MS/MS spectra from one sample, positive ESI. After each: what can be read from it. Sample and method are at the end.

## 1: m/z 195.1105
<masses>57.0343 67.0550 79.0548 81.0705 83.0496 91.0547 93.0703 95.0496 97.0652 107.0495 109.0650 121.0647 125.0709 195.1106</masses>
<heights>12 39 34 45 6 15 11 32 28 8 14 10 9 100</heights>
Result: Likely N-(4-acetamidobutyl)acetamide, CC(=O)NCCCCNC(C)=O (C8H16N2O2, [M+Na]+). Another ion of the same compound would help confirm this. (p = 0.72). RT = 28 s.
Peak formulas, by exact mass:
  195.1106: C8H16N2NaO2+ (precursor)
  125.0709: C6H9N2O+
  121.0647: C8H9O+
  109.0650: C7H9O+
  107.0495: C7H7O+
  97.0652: C6H9O+
  95.0496: C6H7O+
  93.0703: C7H9+
  91.0547: C7H7+
  83.0496: C5H7O+
  81.0705: C6H9+
  79.0548: C6H7+
  67.0550: C5H7+
  57.0343: C3H5O+

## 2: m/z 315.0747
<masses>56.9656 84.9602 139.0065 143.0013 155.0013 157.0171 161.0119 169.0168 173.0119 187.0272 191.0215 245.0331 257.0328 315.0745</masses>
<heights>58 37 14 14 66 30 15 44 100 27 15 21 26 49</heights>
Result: Likely calcium adduct ion: CaC12H19O7+. (p = 0.70). RT = 30 s

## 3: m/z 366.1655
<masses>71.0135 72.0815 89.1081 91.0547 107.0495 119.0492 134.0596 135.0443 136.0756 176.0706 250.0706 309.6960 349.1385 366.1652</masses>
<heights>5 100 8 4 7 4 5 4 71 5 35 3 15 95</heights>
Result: Tentatively Cathestatin B, NCCCCNC(=O)C(Cc1ccc(O)cc1)NC(=O)C1OC1C(=O)O (C17H23N3O6, [M+H]+). (p = 0.54). RT = 34 s.
Peak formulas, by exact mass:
  366.1652: C17H24N3O6+ (precursor)
  349.1385: C17H21N2O6+
  250.0706: C12H12NO5+
  176.0706: C10H10NO2+
  136.0756: C8H10NO+
  135.0443: C8H7O2+
  134.0596: C8H8NO+
  119.0492: C8H7O+
  107.0495: C7H7O+
  91.0547: C7H7+
  89.1081: C4H13N2+
  72.0815: C4H10N+
  71.0135: C3H3O2+
Candidates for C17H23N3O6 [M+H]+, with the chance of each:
  Cathestatin B, NCCCCNC(=O)C(Cc1ccc(O)cc1)NC(=O)C1OC1C(=O)O (0.54)
  something else (0.46)

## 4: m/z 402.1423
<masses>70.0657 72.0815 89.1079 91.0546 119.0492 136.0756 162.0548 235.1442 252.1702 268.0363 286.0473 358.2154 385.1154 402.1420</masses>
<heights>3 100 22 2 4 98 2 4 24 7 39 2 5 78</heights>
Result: Best ion formula, uncertain: C18H25KN3O5+. (p = 0.51). RT = 34 s.
Peak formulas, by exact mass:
  402.1420: C18H25KN3O5+ (precursor)
  385.1154: C18H22KN2O5+
  286.0473: C13H13KNO4+
  268.0363: C13H11KNO3+
  252.1702: C13H22N3O2+
  235.1442: C13H19N2O2+
  136.0756: C8H10NO+
  89.1079: C4H13N2+
  72.0815: C4H10N+

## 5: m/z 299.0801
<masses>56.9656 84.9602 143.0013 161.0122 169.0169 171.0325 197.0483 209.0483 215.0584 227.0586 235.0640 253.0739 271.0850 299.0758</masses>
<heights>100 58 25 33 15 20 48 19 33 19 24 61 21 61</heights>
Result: Precursor loses CO to 271.0850, CH2O2 to 253.0739, CH2O2 + H2O to 235.0640. RT = 48 s

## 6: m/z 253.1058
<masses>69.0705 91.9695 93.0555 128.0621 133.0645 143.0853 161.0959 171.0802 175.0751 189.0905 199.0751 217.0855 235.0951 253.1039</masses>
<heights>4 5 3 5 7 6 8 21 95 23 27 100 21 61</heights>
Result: Precursor loses H2O to 235.0951, 2 H2O to 217.0855, 3 H2O to 199.0751, CH2O2 + H2O to 189.0905. Ranked ion formulas (unconfirmed): C13H17O5+ 0.85. The first would be C13H16O5 as [M+H]+. Assuming C13H17O5+: peaks explained: 217.0855 C13H13O3+, 199.0751 C13H11O2+, 189.0905 C12H13O2+, 175.0751 C11H11O2+, 171.0802 C12H11O+, 161.0959 C11H13O+, 143.0853 C11H11+, 133.0645 C9H9O+. RT = 52 s

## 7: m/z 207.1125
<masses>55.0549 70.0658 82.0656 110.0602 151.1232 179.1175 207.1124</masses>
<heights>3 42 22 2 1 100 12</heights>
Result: C11H15N2O2+; most likely C11H14N2O2 as [M+H]+. No structure assigned. (p = 0.75). RT = 55 s.
Peak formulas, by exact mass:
  207.1124: C11H15N2O2+ (precursor)
  179.1175: C10H15N2O+
  82.0656: C5H8N+
  70.0658: C4H8N+

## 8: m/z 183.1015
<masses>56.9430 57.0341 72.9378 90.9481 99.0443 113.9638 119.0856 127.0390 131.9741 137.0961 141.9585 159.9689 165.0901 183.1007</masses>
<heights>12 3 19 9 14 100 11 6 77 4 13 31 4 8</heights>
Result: Reads as inorganic or metal-containing ion. (p = 0.80). RT = 63 s

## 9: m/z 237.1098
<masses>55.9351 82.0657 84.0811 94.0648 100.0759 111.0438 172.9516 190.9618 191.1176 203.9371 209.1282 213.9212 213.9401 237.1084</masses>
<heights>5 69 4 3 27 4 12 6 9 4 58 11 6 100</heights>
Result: By mass alone: 84.0811 C5H10N+, 82.0657 C5H8N+. RT = 72 s

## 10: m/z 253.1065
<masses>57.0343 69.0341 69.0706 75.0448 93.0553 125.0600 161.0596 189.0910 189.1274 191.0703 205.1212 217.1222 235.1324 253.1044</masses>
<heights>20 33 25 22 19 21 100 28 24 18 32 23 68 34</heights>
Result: Best ion formula, uncertain: C13H17O5+. (p = 0.81). RT = 93 s.
Peak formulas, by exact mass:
  191.0703: C11H11O3+
  189.0910: C12H13O2+
  161.0596: C10H9O2+
  125.0600: C7H9O2+
  93.0553: C3H9O3+
  75.0448: C3H7O2+
  69.0706: C5H9+
  69.0341: C4H5O+
  57.0343: C3H5O+

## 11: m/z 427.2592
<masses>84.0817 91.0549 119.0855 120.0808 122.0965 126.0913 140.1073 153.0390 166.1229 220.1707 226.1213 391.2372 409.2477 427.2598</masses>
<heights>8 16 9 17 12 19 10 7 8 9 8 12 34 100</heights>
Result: C25H35N2O4+; most likely C25H34N2O4 as [M+H]+. No structure assigned. (p = 0.80). RT = 125 s.
Peak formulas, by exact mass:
  427.2598: C25H35N2O4+ (precursor)
  409.2477: C25H33N2O3+
  391.2372: C25H31N2O2+
  226.1213: C12H18O4+•
  220.1707: C14H22NO+
  166.1229: C10H16NO+
  140.1073: C8H14NO+
  126.0913: C7H12NO+
  122.0965: C8H12N+
  120.0808: C8H10N+
  119.0855: C9H11+
  91.0549: C7H7+
  84.0817: C5H10N+

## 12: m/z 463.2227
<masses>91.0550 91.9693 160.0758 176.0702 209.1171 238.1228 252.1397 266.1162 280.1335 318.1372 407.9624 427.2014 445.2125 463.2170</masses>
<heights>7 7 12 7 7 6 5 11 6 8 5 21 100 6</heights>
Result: C27H31N2O5+; most likely C27H30N2O5 as [M+H]+. No structure assigned. (p = 0.74). RT = 152 s.
Peak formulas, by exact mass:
  445.2125: C27H29N2O4+
  427.2014: C27H27N2O3+
  280.1335: C18H18NO2+
  266.1162: C14H18O5+•
  252.1397: C17H18NO+
  238.1228: C16H16NO+
  209.1171: C12H17O3+
  176.0702: C10H10NO2+
  160.0758: C10H10NO+
  91.0550: C7H7+

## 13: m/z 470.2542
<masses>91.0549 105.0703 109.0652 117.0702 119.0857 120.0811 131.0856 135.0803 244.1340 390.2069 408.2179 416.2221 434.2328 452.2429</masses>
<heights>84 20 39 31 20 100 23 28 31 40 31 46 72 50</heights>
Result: C27H36NO6+; most likely C27H35NO6 as [M+H]+. No structure assigned. (p = 0.86). RT = 167 s.
Peak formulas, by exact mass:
  452.2429: C27H34NO5+
  434.2328: C27H32NO4+
  416.2221: C27H30NO3+
  408.2179: C25H30NO4+
  390.2069: C25H28NO3+
  244.1340: C15H18NO2+
  135.0803: C9H11O+
  131.0856: C10H11+
  120.0811: C8H10N+
  119.0857: C9H11+
  117.0702: C9H9+
  109.0652: C7H9O+
  105.0703: C8H9+
  91.0549: C7H7+
Candidates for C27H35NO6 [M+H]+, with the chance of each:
  CC(CC=CC1C2OC2(C)C(C)C2C(Cc3ccccc3)NC(=O)C12O)C(=O)C(C)(O)CC=O (in silico) (0.12)
  something else (0.88)

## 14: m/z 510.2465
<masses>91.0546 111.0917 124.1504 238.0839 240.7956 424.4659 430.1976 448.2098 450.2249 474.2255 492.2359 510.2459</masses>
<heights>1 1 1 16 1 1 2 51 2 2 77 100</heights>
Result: Precursor loses H2O to 492.2359. Ranked ion formulas (unconfirmed): C27H37NNaO7+ 0.85; C24H36N3O9+ 0.10. The first would be C27H37NO7 as [M+Na]+. Assuming C27H37NNaO7+: fragment formulas: 492.2359 C27H35NNaO6+, 238.0839 C13H13NNaO2+. RT = 169 s

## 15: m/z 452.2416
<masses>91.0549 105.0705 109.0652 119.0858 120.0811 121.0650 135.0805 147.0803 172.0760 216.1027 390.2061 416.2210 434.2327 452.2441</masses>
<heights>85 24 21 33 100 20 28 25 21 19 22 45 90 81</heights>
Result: Best ion formula, uncertain: C27H34NO5+. Another ion of the same compound would help confirm this. (p = 0.62). RT = 171 s.
Peak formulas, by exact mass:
  452.2441: C27H34NO5+ (precursor)
  434.2327: C27H32NO4+
  416.2210: C27H30NO3+
  390.2061: C25H28NO3+
  216.1027: C13H14NO2+
  172.0760: C11H10NO+
  147.0803: C10H11O+
  135.0805: C9H11O+
  121.0650: C8H9O+
  120.0811: C8H10N+
  119.0858: C9H11+
  109.0652: C7H9O+
  105.0705: C8H9+
  91.0549: C7H7+

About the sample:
Species: Solanum tuberosum
Instrument: Orbitrap
Material: tuber skin (periderm)
Extract: methanol with 1% acetic acid
Accession: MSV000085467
